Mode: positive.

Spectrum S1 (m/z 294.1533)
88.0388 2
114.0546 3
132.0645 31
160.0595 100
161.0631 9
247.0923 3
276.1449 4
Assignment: Ion C12H24NO7+, likely [M+H]+ of C12H23NO7; structure open. Class: Carboxylic acids and derivatives. RT 23 s.
Assigned peaks: 132.0645 C5H10NO3+; 160.0595 C6H10NO4+; 276.1449 C12H22NO6+ (H2O lost)

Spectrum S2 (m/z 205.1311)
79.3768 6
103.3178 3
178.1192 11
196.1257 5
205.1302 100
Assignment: Best ion formula, uncertain: C10H18N2NaO+. RT 179 s.

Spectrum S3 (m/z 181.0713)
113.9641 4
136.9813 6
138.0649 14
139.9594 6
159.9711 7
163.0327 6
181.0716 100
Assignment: Composition C7H9N4O2+; not identified further. A better scan would help confirm this. RT 58 s.

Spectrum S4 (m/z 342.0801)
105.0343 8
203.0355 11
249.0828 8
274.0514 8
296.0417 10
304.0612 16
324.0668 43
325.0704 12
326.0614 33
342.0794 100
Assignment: [M+H]+ of C18H13ClFN3O; best candidate, uncertain: alpha-Hydroxymidazolam, OCc1ncc2n1-c1ccc(Cl)cc1C(c1ccccc1F)=NC2. Class: Benzodiazepines. RT 180 s.
Ranked candidates for C18H13ClFN3O [M+H]+: alpha-Hydroxymidazolam, OCc1ncc2n1-c1ccc(Cl)cc1C(c1ccccc1F)=NC2 (0.52); 4-hydroxymidazolam, Cc1ncc2n1-c1ccc(Cl)cc1C(c1ccccc1F)=NC2O (0.18); something else (0.30)
Assigned peaks: 105.0343 C7H5O+; 203.0355 C11H8ClN2+; 249.0828 C16H10FN2+ (C2H4ClNO lost); 274.0514 C14H10ClFN3+ (C4H4O lost); 296.0417 C16H8ClFN3+ (C2H6O lost); 324.0668 C18H12ClFN3+ (H2O lost); 342.0794 C18H14ClFN3O+ (precursor)

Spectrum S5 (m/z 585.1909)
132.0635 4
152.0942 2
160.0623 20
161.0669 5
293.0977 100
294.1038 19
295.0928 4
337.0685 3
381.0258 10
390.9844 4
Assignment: Composition C20H33N4O16+; not identified further. A better scan would help confirm this. RT 20 s.
Assigned peaks: 160.0623 C6H10NO4+; 293.0977 C10H17N2O8+; 390.9844 C6H7N4O16+

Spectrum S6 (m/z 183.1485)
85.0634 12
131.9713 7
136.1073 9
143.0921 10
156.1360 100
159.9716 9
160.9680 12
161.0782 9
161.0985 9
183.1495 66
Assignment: Composition C10H19N2O+; not identified further. A better scan would help confirm this. Much of the strong signal is not assigned to this ion. RT 180 s.

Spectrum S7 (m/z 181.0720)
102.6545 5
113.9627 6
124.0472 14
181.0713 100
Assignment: Best ion formula, uncertain: C7H9N4O2+. A better scan would help confirm this. RT 105 s.

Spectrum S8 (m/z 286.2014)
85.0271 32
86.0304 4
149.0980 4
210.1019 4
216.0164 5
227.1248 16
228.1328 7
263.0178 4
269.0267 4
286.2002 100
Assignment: Composition C15H28NO4+; not identified further. RT 172 s.

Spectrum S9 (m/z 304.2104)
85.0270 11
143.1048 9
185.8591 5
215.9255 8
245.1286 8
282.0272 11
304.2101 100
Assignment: Composition C15H30NO5+; not identified further. A better scan would help confirm this. RT 160 s.

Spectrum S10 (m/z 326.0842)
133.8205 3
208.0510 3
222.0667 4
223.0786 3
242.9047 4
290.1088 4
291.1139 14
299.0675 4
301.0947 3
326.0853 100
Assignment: [M+H]+ of C18H13ClFN3; best candidate, uncertain: Midazolam, Cc1ncc2n1-c1ccc(Cl)cc1C(c1ccccc1F)=NC2. RT 183 s.

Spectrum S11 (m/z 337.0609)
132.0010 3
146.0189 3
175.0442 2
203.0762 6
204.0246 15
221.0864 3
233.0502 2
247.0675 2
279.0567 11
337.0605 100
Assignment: Ranked ion formulas (unconfirmed): C13H13N4O5S+ 0.14. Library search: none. RT 15 s.

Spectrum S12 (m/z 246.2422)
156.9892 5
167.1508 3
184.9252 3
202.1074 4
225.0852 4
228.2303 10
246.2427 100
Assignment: Best ion formula, uncertain: C14H32NO2+. RT 199 s.

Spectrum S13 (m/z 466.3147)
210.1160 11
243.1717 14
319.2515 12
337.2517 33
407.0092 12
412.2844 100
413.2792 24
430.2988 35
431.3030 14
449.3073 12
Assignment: Ion C26H44NO6+, likely [M+H]+ of C26H43NO6; structure open. Class: Steroids and steroid derivatives. RT 205 s.
Ranked candidates for C26H43NO6 [M+H]+: glycocholic acid, CC(CCC(=O)NCC(=O)O)C1CCC2C3C(O)CC4CC(O)CCC4(C)C3CC(O)C12C (0.10); CC(CCC(=O)NCC(=O)O)C1CCC2C3(O)CCC4CC(O)CCC4(C)C3CC(O)C12C (0.09); glycohyocholic acid, CC(CCC(=O)NCC(=O)O)C1CCC2C3C(O)C(O)C4CC(O)CCC4(C)C3CCC12C (0.08); CC(CCC(=O)NCC(=O)O)C1CCC2C3CC(O)C4(O)CC(O)CCC4(C)C3CCC12C (0.03); something else (0.70)
Assigned peaks: 243.1717 C17H23O+; 337.2517 C24H33O+; 412.2844 C26H38NO3+ (3 H2O lost); 430.2988 C26H40NO4+ (2 H2O lost)

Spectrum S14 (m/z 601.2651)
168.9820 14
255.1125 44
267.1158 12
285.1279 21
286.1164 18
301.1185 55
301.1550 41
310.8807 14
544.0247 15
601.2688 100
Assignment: Best ion formula, uncertain: C33H37N4O7+. A better scan would help confirm this. RT 172 s.
Assigned peaks: 255.1125 C15H15N2O2+; 285.1279 C21H17O+; 301.1185 C16H17N2O4+; 301.1550 C17H21N2O3+; 601.2688 C33H37N4O7+ (precursor)

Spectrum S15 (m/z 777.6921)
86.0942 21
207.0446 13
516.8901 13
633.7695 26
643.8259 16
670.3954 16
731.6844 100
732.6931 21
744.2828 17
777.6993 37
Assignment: Best ion formula, uncertain: C47H94NaO6+. A better scan would help confirm this. RT 203 s.

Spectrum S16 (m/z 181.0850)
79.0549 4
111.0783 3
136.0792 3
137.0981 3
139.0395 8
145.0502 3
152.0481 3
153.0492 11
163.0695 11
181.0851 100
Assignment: Composition C10H13O3+; not identified further. A better scan would help confirm this. RT 205 s.

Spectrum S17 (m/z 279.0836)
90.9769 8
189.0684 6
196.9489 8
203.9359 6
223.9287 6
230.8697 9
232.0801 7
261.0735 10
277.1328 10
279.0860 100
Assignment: Best ion formula, uncertain: C12H16NaO6+. A better scan would help confirm this. RT 163 s.

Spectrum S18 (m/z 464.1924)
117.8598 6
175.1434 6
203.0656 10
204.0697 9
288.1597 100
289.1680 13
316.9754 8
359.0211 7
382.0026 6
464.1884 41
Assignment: Ion C23H30NO9+, likely [M+H]+ of C23H29NO9; structure open. Class: Organooxygen compounds. A better scan would help confirm this. RT 182 s.
Ranked candidates for C23H29NO9 [M+H]+: COc1cc(C=CC=CC(=O)N2CCCCC2)ccc1OC1OC(C(=O)O)C(O)C(O)C1O (in silico) (0.19); COc1ccc(C=CC=CC(=O)N2CCCCC2)cc1OC1OC(C(=O)O)C(O)C(O)C1O (in silico) (0.03); something else (0.78)
Assigned peaks: 288.1597 C17H22NO3+; 464.1884 C23H30NO9+ (precursor)

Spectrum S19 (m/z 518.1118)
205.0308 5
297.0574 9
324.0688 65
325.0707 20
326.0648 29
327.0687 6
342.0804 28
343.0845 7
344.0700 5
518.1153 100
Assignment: Tentatively 1-hydroxymidazolam beta-glucuronide, O=C(O)C1OC(OCc2ncc3n2-c2ccc(Cl)cc2C(c2ccccc2F)=NC3)C(O)C(O)C1O or a related isomer (C24H21ClFN3O7, [M+H]+). Class: Benzodiazepines. RT 170 s.
Ranked candidates for C24H21ClFN3O7 [M+H]+: 1-hydroxymidazolam beta-glucuronide, O=C(O)C1OC(OCc2ncc3n2-c2ccc(Cl)cc2C(c2ccccc2F)=NC3)C(O)C(O)C1O (0.63); 4-hydroxymidazolam beta-glucuronide, Cc1ncc2n1-c1ccc(Cl)cc1C(c1ccccc1F)=NC2OC1OC(C(=O)O)C(O)C(O)C1O (0.05); something else (0.32)
Assigned peaks: 342.0804 C18H14ClFN3O+; 518.1153 C24H22ClFN3O7+ (precursor)

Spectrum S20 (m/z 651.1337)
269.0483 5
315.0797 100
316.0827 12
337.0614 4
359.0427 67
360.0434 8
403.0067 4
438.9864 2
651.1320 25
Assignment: Ranked ion formulas (unconfirmed): C30H28NaO15+ 0.11. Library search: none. RT 18 s.

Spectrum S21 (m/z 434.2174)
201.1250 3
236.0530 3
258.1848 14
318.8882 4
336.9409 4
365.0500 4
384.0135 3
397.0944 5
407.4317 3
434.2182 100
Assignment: Composition C23H32NO7+; not identified further. A better scan would help confirm this. RT 130 s.

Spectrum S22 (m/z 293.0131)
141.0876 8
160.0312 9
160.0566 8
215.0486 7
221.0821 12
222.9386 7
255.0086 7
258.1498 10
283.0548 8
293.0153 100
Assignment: Best ion formula, uncertain: C9H10N4NaO2S2+. Another ion of the same compound would help confirm this. RT 147 s.

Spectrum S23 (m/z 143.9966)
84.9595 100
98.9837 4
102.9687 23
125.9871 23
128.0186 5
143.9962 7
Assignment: Reads as inorganic or metal-containing ion. RT 12 s.

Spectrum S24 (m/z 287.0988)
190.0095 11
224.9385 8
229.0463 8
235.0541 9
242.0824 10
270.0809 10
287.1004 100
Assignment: Best ion formula, uncertain: C13H16N2NaO4+. A better scan would help confirm this. RT 133 s.

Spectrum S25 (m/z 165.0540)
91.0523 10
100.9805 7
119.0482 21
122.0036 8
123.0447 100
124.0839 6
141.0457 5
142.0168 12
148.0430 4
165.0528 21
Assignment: Composition C9H9O3+; not identified further. A better scan would help confirm this. RT 23 s.
Assigned peaks: 119.0482 C8H7O+ (CH2O2 lost); 123.0447 C7H7O2+ (C2H2O lost); 165.0528 C9H9O3+ (precursor)

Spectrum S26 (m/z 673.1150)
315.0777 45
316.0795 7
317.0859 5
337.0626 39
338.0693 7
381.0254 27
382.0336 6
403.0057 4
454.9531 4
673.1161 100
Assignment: Possibly a dimer of the ion at 337.0626. Ranked ion formulas (unconfirmed): C27H30O18P+ 0.09. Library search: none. RT 18 s.

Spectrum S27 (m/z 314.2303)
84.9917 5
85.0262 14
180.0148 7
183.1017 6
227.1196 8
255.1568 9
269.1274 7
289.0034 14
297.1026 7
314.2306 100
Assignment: Composition C17H32NO4+; not identified further. A better scan would help confirm this. RT 201 s.

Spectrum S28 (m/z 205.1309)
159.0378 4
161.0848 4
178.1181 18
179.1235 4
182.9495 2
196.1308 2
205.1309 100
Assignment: Composition C10H18N2NaO+; not identified further. A better scan would help confirm this. RT 181 s.

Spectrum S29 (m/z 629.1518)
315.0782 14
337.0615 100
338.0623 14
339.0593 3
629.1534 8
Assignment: Ranked ion formulas (unconfirmed): C30H29O15+ 0.33. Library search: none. RT 18 s.

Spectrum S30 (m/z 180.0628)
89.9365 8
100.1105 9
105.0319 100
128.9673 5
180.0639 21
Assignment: Best ion formula, uncertain: C7H11NNaO3+. RT 124 s.
Assigned peaks: 105.0319 C5H6NaO+ (C2H5NO2 lost); 180.0639 C7H11NNaO3+ (precursor)

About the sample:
Organism or sample type: Homo sapiens
Instrument: maXis
Preparation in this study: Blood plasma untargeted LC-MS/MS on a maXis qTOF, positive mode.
Method: LC-MS/MS positive mode maXis
Time: 060 min after dosing
Material: blood plasma
Treatment: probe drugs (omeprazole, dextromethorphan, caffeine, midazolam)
Clinical group: before antibiotics
Study: INN - Drug Metabolism Blood
